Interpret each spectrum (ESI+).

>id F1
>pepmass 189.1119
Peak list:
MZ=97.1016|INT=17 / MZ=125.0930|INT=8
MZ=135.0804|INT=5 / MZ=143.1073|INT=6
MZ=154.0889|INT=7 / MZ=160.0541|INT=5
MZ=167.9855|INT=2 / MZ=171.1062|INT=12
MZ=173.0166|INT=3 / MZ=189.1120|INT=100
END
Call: C9H17O4+; most likely C9H16O4 as [M+H]+. No structure assigned. Retention time: 3.3 min.

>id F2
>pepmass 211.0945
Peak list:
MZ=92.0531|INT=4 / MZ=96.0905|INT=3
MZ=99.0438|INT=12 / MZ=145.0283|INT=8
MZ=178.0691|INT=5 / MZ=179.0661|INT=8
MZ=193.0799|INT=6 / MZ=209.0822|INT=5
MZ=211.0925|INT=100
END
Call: Best ion formula, uncertain: C9H16NaO4+. A better scan would help confirm this. Retention time: 3.3 min.

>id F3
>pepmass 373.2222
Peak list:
MZ=135.1157|INT=8 <C10H15+> / MZ=184.0761|INT=10
MZ=193.1527|INT=18 / MZ=211.1688|INT=100 <C13H23O2+ (loss of C6H10O5)>
MZ=212.0929|INT=10 / MZ=212.1762|INT=25
MZ=223.1139|INT=10 / MZ=283.1516|INT=10 <C15H23O5+ (loss of C4H10O2)>
MZ=301.9621|INT=9 / MZ=355.1894|INT=8
END
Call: [M+H]+ of C19H32O7; a weak lead is Megastigm-5-en-4-one 9-glucoside, CC1=C(CCC(C)OC2OC(CO)C(O)C(O)C2O)C(C)(C)CCC1=O or something close to it. Confidence 0.51. Retention time: 3.3 min.
Chance of each structure for C19H32O7 [M+H]+: Megastigm-5-en-4-one 9-glucoside, CC1=C(CCC(C)OC2OC(CO)C(O)C(O)C2O)C(C)(C)CCC1=O (0.51); something else (0.49)

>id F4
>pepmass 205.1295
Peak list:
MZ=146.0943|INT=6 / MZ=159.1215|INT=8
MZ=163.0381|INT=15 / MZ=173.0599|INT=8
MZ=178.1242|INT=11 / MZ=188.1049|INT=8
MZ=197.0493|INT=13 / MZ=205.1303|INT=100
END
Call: Best ion formula, uncertain: C10H18N2NaO+. A better scan would help confirm this. Retention time: 3.4 min.

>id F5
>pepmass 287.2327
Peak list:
MZ=184.1700|INT=100 <C11H22NO+ (loss of C4H9NO2)> / MZ=185.1731|INT=14
MZ=235.1270|INT=4 / MZ=287.2326|INT=22 <C15H31N2O3+ (precursor)>
END
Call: C15H31N2O3+; most likely C15H30N2O3 as [M+H]+. No structure assigned. A better scan would help confirm this. Confidence 0.78. Retention time: 3.4 min.

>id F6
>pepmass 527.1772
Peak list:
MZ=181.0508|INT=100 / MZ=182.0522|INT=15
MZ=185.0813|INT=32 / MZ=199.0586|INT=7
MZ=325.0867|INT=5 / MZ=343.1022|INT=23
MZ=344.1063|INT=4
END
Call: Composition C24H31O13+; not identified further. Retention time: 3.4 min.

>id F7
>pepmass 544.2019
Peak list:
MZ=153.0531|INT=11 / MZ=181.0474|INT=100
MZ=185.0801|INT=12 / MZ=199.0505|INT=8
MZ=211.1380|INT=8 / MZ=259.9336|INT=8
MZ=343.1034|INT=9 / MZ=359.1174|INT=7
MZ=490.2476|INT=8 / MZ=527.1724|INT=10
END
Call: Best ion formula, uncertain: C24H34NO13+. A better scan would help confirm this. Some main peaks are unassigned, so the spectrum may be mixed. Retention time: 3.4 min.

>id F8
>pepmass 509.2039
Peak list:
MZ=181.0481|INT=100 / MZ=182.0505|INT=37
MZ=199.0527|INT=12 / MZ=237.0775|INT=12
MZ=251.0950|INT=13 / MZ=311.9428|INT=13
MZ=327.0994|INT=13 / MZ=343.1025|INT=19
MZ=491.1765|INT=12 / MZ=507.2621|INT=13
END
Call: Best ion formula, uncertain: C25H33O11+. A better scan would help confirm this. Retention time: 3.4 min.

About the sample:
Organism or sample type: Homo sapiens
MS platform: maXis
Preparation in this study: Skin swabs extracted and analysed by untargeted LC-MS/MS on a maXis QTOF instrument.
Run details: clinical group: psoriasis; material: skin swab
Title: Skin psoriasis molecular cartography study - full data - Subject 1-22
